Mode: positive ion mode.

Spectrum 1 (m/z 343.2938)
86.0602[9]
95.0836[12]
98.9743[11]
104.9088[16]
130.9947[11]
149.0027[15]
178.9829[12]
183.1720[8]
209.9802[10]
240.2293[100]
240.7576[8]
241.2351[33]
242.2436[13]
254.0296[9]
The ion is C19H39N2O3+. Some main peaks are unassigned, so the spectrum may be mixed. Observed at 5.5 min.

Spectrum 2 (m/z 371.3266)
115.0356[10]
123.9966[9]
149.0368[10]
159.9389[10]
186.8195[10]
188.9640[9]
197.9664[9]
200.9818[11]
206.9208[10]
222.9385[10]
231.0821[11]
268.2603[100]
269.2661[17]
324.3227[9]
Ion formula probably C21H43N2O3+. Some main peaks are unassigned, so the spectrum may be mixed. Observed at 6.1 min.

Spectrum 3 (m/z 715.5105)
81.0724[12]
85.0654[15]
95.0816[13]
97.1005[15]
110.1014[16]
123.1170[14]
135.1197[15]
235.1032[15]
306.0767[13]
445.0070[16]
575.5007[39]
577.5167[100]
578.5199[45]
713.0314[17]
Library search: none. Formula: undetermined. Small ions: 123.1170 C9H15+, 97.1005 C7H13+, 85.0654 C5H9O+. Observed at 7.1 min.

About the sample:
Mass spectrometer: maXis
Study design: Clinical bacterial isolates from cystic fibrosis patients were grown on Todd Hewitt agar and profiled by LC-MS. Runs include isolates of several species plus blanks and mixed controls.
Sample: run type: blank
Data set: CF Strains Todd Hewitt Agar
